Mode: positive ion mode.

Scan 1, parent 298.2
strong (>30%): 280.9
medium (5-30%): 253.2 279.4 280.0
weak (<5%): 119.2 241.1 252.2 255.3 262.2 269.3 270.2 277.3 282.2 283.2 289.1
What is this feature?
Ion formula probably C12H28NO7+. The call may need more than this one scan. Eluted at 20.9 min. Energy setting: 35.

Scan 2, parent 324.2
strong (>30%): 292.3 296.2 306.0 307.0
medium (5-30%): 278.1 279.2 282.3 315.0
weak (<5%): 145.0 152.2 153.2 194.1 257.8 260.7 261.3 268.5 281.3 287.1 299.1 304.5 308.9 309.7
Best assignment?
Ion formula probably C14H30NO7+. The call may need more than this one scan. Eluted at 21.1 min. Energy setting: 35.

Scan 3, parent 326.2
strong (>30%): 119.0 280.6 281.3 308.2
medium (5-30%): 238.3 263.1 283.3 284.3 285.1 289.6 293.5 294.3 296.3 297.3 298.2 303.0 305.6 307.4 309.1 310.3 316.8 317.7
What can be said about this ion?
Ion formula probably C14H32NO7+. The call may need more than this one scan. Eluted at 20.9 min. Energy setting: 35.

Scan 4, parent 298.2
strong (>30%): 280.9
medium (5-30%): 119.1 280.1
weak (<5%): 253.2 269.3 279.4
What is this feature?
Ion formula probably C12H28NO7+. The call may need more than this one scan. Eluted at 20.9 min. Energy setting: 35.

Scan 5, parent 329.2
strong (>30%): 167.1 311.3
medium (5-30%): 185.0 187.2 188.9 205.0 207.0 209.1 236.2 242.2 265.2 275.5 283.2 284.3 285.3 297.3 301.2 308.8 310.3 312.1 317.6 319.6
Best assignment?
Ion formula probably C14H26NaO7+. The call may need more than this one scan. Eluted at 21.1 min. Energy setting: 35.

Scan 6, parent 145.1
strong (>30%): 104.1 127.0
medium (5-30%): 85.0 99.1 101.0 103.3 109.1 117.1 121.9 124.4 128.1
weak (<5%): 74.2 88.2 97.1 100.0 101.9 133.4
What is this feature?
Ion formula probably C8H17O2+. The call may need more than this one scan. Eluted at 21.1 min. Energy setting: 35.

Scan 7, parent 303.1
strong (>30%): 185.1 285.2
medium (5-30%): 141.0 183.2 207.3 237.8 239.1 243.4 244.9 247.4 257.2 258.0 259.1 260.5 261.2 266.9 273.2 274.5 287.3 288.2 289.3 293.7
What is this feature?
Ion formula probably C12H24NaO7+. The call may need more than this one scan. Eluted at 20.9 min. Energy setting: 35.

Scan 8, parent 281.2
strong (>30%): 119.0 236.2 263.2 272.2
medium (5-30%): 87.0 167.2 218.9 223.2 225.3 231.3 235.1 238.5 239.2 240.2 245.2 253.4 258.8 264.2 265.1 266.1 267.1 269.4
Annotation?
Ion formula probably C12H25O7+. The call may need more than this one scan. Eluted at 20.9 min. Energy setting: 35.

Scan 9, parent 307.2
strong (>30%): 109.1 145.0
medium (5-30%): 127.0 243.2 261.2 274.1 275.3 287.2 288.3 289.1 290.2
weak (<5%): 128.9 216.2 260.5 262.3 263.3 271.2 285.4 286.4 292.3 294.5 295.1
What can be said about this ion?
Ion formula probably C14H27O7+. The call may need more than this one scan. Eluted at 21.0 min. Energy setting: 35.

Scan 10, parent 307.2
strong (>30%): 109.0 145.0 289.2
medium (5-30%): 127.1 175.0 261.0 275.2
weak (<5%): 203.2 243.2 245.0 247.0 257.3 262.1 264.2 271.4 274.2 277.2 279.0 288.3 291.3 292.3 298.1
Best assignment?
Ion formula probably C14H27O7+. The call may need more than this one scan. Eluted at 21.1 min. Energy setting: 35.

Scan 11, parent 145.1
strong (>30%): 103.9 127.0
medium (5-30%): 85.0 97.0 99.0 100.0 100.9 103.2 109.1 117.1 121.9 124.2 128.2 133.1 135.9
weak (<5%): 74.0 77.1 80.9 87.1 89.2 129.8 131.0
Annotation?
Ion formula probably C8H17O2+. The call may need more than this one scan. Eluted at 21.1 min. Energy setting: 35.

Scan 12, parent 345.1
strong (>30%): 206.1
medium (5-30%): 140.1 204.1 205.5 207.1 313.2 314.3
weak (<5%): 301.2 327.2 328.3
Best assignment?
Ion formula probably C18H21N2O5+. The call may need more than this one scan. Eluted at 21.0 min. Energy setting: 35.

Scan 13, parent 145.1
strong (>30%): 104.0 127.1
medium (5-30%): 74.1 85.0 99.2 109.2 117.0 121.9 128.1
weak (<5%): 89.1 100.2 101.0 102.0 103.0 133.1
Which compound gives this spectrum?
Ion formula probably C8H17O2+. The call may need more than this one scan. Eluted at 21.1 min. Energy setting: 35.

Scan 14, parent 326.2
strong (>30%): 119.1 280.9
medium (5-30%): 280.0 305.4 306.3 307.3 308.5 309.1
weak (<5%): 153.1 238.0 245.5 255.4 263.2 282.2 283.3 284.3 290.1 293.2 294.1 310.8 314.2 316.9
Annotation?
Ion formula probably C14H32NO7+. The call may need more than this one scan. Eluted at 20.9 min. Energy setting: 35.

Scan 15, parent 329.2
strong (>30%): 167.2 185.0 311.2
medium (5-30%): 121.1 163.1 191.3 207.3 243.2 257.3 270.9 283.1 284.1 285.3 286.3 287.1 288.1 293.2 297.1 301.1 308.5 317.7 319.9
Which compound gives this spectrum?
Ion formula probably C14H26NaO7+. The call may need more than this one scan. Eluted at 21.3 min. Energy setting: 35.

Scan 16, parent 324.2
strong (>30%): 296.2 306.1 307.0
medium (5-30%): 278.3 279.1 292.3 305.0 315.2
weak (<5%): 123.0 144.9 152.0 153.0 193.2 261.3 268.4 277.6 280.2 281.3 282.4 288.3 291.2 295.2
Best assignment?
Ion formula probably C14H30NO7+. The call may need more than this one scan. Eluted at 21.1 min. Energy setting: 35.

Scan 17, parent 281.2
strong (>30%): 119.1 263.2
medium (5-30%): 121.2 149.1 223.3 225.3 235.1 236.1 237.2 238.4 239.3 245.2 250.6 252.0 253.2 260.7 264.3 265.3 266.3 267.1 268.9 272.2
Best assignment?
Ion formula probably C12H25O7+. The call may need more than this one scan. Eluted at 20.9 min. Energy setting: 35.

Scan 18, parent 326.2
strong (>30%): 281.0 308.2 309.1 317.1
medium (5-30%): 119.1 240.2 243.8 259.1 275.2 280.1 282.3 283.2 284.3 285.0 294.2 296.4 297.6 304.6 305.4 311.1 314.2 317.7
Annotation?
Ion formula probably C14H32NO7+. The call may need more than this one scan. Eluted at 21.0 min. Energy setting: 35.

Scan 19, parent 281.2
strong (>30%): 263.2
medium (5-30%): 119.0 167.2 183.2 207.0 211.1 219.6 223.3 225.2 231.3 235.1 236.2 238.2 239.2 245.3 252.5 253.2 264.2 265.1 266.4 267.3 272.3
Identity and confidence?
Ion formula probably C12H25O7+. The call may need more than this one scan. Eluted at 21.0 min. Energy setting: 35.

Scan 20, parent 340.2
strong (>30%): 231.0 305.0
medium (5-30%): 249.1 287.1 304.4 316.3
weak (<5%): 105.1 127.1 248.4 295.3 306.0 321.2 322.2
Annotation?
Ion formula probably C13H26NO9+. The call may need more than this one scan. Eluted at 21.3 min. Energy setting: 35.

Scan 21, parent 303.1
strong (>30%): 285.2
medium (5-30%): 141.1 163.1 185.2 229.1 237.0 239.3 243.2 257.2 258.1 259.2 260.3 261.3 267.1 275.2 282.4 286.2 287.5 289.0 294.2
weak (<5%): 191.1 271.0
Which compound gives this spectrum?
Ion formula probably C15H19N4O3+. The call may need more than this one scan. Eluted at 20.9 min. Energy setting: 35.

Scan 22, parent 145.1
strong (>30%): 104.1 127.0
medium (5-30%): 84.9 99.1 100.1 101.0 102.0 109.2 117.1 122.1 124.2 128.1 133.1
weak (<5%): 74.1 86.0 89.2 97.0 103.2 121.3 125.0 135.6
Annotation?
Ion formula probably C8H17O2+. The call may need more than this one scan. Eluted at 21.3 min. Energy setting: 35.

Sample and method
Listed for the study as a whole: Medicago truncatula, blank sample
Instrument: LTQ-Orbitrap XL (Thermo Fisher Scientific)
Sample metadata: organism: Medicago truncatula; cultivar: Jemalong A17; tissue: shoot
Study: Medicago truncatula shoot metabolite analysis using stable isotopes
